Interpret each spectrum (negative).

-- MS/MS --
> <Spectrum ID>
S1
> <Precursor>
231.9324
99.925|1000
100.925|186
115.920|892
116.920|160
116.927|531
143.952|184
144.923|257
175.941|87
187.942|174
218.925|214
Likely inorganic or metal-containing ion. Estimated probability 0.80. Elutes at 2261 s. Collision energy 30.

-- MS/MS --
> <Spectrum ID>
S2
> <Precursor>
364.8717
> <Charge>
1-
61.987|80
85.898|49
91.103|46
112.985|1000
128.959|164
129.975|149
Likely inorganic or metal-containing ion. Estimated probability 0.80. Elutes at 2229 s. Collision energy 30.

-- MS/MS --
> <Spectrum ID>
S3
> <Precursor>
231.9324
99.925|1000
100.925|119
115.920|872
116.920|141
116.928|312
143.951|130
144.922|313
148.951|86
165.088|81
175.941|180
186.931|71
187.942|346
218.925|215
Likely inorganic or metal-containing ion. Estimated probability 0.80. Elutes at 2245 s. Collision energy 30.

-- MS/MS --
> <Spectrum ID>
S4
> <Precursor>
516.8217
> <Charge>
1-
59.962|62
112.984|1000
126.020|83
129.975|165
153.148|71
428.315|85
Likely inorganic or metal-containing ion. Estimated probability 0.65. Elutes at 2273 s. Collision energy 30.

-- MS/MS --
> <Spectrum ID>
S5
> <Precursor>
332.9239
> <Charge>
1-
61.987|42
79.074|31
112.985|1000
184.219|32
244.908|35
Likely inorganic or metal-containing ion. Estimated probability 0.65. Elutes at 2241 s. Collision energy 30.

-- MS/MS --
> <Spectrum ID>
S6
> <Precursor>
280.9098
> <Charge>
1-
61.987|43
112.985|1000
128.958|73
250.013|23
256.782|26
Likely inorganic or metal-containing ion. Estimated probability 0.80. Elutes at 2186 s. Collision energy 30.

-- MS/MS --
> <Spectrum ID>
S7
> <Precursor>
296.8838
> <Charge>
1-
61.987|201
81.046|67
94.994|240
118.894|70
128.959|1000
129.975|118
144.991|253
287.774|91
Likely inorganic or metal-containing ion. Estimated probability 0.80. Elutes at 2245 s. Collision energy 30.

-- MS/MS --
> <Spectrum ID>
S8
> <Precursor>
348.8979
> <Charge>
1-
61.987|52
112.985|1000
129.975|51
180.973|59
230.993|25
Reads as salt cluster ion (C5H3O8F3NaK2-). Estimated probability 0.91. Elutes at 2174 s. Collision energy 30.

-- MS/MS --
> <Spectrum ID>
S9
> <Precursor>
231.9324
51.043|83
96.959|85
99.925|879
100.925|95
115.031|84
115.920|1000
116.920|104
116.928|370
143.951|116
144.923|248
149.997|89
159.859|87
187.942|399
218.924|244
Likely inorganic or metal-containing ion. Estimated probability 0.80. Elutes at 2210 s. Collision energy 30.

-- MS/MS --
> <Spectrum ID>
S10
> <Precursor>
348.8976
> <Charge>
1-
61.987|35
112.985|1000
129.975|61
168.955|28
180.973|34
Likely inorganic or metal-containing ion. Estimated probability 0.80. Elutes at 2207 s. Collision energy 30.

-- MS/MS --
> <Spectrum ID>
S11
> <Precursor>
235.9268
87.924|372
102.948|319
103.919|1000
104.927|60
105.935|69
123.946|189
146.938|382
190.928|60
Likely inorganic or metal-containing ion. Estimated probability 0.80. Elutes at 2232 s. Collision energy 30.

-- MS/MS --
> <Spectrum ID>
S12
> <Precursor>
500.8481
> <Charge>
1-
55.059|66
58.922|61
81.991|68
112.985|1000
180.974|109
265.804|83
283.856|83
Likely inorganic or metal-containing ion. Estimated probability 0.65. Elutes at 2172 s. Collision energy 30.

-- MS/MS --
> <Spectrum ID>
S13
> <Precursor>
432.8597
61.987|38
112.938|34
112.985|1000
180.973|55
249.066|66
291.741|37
Likely inorganic or metal-containing ion. Estimated probability 0.80. Elutes at 2189 s. Collision energy 30.

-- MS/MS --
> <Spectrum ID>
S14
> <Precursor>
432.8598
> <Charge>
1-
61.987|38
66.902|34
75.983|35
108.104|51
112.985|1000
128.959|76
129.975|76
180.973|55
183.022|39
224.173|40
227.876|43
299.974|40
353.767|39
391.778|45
Likely inorganic or metal-containing ion. Estimated probability 0.80. Elutes at 2259 s. Collision energy 30.

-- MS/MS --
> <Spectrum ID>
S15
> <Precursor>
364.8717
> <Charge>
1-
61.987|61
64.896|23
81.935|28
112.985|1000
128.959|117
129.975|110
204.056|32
Likely inorganic or metal-containing ion. Estimated probability 0.80. Elutes at 2245 s. Collision energy 30.

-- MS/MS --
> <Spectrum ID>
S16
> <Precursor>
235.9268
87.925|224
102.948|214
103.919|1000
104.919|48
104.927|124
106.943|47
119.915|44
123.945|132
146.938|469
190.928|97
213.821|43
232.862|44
Likely inorganic or metal-containing ion. Estimated probability 0.80. Elutes at 2199 s. Collision energy 30.

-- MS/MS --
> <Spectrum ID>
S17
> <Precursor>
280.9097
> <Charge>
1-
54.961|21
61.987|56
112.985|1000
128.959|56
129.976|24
Likely inorganic or metal-containing ion. Estimated probability 0.80. Elutes at 2270 s. Collision energy 30.

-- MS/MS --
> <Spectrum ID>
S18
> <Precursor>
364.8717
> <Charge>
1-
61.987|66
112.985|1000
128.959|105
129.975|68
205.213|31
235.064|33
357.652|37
Likely inorganic or metal-containing ion. Estimated probability 0.80. Elutes at 2162 s. Collision energy 30.

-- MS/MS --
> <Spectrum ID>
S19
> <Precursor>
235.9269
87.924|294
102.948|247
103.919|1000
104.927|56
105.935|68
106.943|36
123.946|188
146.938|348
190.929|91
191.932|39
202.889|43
Likely inorganic or metal-containing ion. Estimated probability 0.80. Elutes at 2183 s. Collision energy 30.

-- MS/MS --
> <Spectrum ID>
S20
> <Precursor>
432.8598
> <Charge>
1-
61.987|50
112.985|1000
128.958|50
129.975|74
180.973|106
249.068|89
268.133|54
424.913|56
Likely inorganic or metal-containing ion. Estimated probability 0.80. Elutes at 2205 s. Collision energy 30.

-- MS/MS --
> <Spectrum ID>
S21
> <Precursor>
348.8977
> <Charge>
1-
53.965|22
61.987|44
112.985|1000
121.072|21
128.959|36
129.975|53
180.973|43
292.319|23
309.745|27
Likely inorganic or metal-containing ion. Estimated probability 0.80. Elutes at 2241 s. Collision energy 30.

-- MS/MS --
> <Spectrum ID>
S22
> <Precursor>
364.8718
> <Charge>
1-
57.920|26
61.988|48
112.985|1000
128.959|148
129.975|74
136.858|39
Likely inorganic or metal-containing ion. Estimated probability 0.80. Elutes at 2196 s. Collision energy 30.

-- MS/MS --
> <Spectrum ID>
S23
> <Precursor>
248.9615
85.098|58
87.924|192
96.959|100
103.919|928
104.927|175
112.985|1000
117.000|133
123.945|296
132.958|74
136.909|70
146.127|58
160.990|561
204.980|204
Likely inorganic or metal-containing ion. Estimated probability 0.80. Elutes at 2265 s. Collision energy 30.

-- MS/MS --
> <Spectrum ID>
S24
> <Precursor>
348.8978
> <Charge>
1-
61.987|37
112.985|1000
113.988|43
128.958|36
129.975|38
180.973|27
Reads as salt cluster ion (C5H3O8F3NaK2-). Estimated probability 0.91. Elutes at 2257 s. Collision energy 30.

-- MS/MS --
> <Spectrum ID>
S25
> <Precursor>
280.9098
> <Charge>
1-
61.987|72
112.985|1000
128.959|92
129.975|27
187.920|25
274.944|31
Likely inorganic or metal-containing ion. Estimated probability 0.80. Elutes at 2170 s. Collision energy 30.

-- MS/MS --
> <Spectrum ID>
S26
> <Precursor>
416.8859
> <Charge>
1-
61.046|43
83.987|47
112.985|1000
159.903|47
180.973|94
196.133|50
Likely inorganic or metal-containing ion. Estimated probability 0.65. Elutes at 2245 s. Collision energy 30.

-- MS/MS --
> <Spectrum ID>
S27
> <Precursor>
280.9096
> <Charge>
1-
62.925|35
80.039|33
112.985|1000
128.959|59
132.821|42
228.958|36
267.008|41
Likely inorganic or metal-containing ion. Estimated probability 0.65. Elutes at 2237 s. Collision energy 30.

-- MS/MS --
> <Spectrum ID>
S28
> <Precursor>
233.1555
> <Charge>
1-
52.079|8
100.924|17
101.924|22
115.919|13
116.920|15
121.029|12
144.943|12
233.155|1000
Likely inorganic or metal-containing ion. Estimated probability 0.80. Elutes at 2193 s. Collision energy 30.

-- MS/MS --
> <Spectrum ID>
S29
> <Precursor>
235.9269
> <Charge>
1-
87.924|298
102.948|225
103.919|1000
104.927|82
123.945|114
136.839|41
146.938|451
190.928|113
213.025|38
Likely inorganic or metal-containing ion. Estimated probability 0.80. Elutes at 2249 s. Collision energy 30.

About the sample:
Species named by the depositors: Reticulitermes speratus
Instrument: Q Exactive
Sample: tissue: King food; organism: Reticulitermes speratus; isolate: KF_MT548
Repository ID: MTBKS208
